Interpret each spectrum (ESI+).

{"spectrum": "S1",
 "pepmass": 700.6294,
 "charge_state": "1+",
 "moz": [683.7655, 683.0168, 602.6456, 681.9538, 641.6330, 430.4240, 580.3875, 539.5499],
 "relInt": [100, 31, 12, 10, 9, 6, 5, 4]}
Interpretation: Tentative composition C42H86NO4S+. A better scan would help confirm this. Some main peaks are unassigned, so the spectrum may be mixed. Retention 1632 s.

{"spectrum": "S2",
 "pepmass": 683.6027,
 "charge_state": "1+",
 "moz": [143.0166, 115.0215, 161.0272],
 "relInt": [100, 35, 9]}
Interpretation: Tentative composition C42H83O4S+. Retention 1633 s.
Peak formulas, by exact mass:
  115.0215 C5H7OS+
  143.0166 C6H7O2S+
  161.0272 C6H9O3S+

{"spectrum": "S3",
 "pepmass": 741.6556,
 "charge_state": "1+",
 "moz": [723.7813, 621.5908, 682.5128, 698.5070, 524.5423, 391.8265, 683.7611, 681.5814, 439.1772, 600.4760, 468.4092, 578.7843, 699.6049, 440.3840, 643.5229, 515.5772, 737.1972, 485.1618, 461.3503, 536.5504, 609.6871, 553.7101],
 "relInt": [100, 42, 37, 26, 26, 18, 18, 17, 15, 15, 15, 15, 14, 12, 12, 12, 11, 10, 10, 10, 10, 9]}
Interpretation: Tentative composition C44H89N2O4S+. Another ion of the same compound would help confirm this. Retention 1634 s.

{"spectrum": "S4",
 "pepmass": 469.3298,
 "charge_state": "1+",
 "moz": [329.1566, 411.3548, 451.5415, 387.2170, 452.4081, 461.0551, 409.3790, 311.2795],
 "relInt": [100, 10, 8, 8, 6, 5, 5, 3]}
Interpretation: Tentative composition C28H46NaO4+. A better scan would help confirm this. Some main peaks are unassigned, so the spectrum may be mixed. Retention 1635 s.

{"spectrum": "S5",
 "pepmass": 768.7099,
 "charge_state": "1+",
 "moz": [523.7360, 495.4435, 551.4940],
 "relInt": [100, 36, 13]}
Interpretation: Tentative composition C47H94NO6+. Some main peaks are unassigned, so the spectrum may be mixed. Retention 1640 s.

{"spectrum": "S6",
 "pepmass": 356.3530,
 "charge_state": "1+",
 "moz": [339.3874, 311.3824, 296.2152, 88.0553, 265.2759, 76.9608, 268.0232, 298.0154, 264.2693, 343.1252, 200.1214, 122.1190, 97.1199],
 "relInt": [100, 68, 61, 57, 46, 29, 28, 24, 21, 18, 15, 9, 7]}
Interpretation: Composition C22H46NO2+; not identified further. Some main peaks are unassigned, so the spectrum may be mixed. Retention 1642 s.

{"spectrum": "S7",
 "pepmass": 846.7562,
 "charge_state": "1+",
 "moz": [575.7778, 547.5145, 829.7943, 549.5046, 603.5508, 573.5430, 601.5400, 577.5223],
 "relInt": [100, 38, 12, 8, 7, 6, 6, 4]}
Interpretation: Tentative composition C53H100NO6+. A better scan would help confirm this. Some main peaks are unassigned, so the spectrum may be mixed. Retention 1642 s.

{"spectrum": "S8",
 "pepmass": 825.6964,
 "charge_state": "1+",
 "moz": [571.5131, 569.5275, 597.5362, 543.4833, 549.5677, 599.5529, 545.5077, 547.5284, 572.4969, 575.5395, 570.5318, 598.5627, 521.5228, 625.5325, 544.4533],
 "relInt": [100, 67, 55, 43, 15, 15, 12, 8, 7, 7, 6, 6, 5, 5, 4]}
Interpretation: Composition C51H94NaO6+; not identified further. A better scan would help confirm this. Retention 1644 s.

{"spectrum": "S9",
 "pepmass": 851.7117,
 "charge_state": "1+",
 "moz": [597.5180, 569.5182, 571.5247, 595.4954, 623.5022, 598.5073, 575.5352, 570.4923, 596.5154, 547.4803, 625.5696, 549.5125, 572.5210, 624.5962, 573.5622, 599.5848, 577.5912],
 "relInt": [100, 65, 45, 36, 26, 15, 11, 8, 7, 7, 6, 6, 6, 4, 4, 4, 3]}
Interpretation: Composition C53H96NaO6+; not identified further. A better scan would help confirm this. Retention 1645 s.

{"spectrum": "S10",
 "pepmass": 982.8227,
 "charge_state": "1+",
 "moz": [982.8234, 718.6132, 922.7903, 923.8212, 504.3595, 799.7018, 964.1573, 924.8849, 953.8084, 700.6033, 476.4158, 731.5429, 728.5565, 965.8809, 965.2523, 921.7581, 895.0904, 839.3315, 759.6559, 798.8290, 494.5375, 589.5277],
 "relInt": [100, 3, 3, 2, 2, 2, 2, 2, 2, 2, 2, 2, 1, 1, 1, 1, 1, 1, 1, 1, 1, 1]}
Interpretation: Tentative composition C58H113NO8P+. Another ion of the same compound would help confirm this. Retention 1646 s.

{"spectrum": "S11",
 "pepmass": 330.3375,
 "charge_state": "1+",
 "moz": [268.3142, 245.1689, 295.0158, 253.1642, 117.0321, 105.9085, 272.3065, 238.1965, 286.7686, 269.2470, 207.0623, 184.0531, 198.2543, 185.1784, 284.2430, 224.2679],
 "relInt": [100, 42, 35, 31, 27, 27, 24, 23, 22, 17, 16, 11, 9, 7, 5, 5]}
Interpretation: Composition C20H44NO2+; not identified further. Some main peaks are unassigned, so the spectrum may be mixed. Retention 1652 s.

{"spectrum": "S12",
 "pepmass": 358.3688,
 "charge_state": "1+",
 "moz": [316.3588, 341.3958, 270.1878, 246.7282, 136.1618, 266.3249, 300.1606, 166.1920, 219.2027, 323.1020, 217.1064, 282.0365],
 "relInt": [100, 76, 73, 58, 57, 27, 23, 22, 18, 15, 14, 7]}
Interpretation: Tentative composition C22H48NO2+. Some main peaks are unassigned, so the spectrum may be mixed. Retention 1653 s.

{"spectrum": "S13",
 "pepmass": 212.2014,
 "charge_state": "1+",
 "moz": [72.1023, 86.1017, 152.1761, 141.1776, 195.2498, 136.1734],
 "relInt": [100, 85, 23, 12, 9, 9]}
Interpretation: Tentative composition C13H26NO+. Some main peaks are unassigned, so the spectrum may be mixed. Retention 1655 s.

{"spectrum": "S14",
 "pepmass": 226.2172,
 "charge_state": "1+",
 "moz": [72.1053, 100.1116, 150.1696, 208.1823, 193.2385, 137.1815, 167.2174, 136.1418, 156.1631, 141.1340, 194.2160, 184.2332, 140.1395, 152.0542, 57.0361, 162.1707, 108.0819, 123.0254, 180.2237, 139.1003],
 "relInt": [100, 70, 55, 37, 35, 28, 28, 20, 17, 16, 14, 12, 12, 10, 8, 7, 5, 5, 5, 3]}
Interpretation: Tentative composition C14H28NO+. A better scan would help confirm this. Some main peaks are unassigned, so the spectrum may be mixed. Retention 1657 s.

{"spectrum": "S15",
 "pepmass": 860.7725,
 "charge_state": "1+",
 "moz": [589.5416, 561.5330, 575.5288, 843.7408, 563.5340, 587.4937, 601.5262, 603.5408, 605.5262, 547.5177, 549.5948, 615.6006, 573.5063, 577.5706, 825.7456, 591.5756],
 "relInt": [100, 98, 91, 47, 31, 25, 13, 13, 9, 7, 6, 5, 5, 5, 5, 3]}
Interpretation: Tentative composition C54H102NO6+. Retention 1658 s.
Peak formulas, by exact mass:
  575.5288 C37H69NO3+•
  587.4937 C37H65NO4+•
  589.5416 C35H73O6+

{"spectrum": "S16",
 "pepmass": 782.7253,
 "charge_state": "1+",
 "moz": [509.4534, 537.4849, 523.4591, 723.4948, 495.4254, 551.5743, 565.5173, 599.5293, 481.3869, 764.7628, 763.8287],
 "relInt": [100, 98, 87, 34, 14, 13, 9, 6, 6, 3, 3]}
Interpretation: Composition C48H96NO6+; not identified further. A better scan would help confirm this. Retention 1658 s.

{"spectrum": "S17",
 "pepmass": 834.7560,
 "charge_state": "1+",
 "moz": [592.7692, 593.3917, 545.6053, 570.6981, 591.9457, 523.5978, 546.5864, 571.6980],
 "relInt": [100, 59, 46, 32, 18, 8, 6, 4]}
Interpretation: Tentative composition C52H100NO6+. Retention 1665 s.

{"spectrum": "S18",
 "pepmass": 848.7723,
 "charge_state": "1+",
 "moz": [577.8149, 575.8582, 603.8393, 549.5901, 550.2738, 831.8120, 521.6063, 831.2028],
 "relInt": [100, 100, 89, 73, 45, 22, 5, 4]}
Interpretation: Tentative composition C53H102NO6+. A better scan would help confirm this. Some main peaks are unassigned, so the spectrum may be mixed. Retention 1666 s.

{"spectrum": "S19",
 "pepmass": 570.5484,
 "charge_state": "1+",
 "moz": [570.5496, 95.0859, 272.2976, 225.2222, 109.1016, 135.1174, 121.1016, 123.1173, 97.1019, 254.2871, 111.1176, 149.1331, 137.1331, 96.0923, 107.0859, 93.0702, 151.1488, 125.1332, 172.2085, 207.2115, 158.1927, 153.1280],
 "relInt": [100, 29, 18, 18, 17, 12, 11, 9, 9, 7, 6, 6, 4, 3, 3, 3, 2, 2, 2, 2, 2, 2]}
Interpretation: Low-mass fragments fit 153.1280 C10H17O+, 151.1488 C11H19+, 149.1331 C11H17+, 137.1331 C10H17+, 135.1174 C10H15+, 125.1332 C9H17+, 123.1173 C9H15+, 121.1016 C9H13+, 111.1176 C8H15+, 109.1016 C8H13+, 107.0859 C8H11+, 97.1019 C7H13+, 95.0859 C7H11+, 93.0702 C7H9+. No formula scored well. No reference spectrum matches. Retention 1668 s.

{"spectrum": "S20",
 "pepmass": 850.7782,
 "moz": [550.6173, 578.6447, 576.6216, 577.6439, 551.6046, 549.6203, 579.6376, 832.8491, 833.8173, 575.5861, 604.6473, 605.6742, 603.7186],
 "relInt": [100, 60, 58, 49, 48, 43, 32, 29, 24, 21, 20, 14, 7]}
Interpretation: Tentative composition C53H102NO6+. The selected precursor is its M+2 isotope peak. Retention 1669 s.

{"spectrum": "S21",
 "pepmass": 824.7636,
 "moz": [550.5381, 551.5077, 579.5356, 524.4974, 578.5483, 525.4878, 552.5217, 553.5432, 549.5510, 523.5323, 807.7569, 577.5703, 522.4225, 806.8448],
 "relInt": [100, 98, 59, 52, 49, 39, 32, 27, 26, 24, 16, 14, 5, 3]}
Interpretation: Tentative composition C51H100NO6+. The selected precursor is its M+2 isotope peak. Retention 1671 s.

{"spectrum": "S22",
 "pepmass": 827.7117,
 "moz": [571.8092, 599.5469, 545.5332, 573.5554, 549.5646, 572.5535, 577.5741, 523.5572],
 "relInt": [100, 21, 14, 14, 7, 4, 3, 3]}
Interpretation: Tentative composition C51H96NaO6+. A better scan would help confirm this. Some main peaks are unassigned, so the spectrum may be mixed. Retention 1673 s.

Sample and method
Organism: Homo sapiens
Mass spectrometer: LTQ Orbitrap Velos
Material: cells
Strain: HEK293T
Time: 48 h
Treatment: viral protein orf9b plasmid
Title: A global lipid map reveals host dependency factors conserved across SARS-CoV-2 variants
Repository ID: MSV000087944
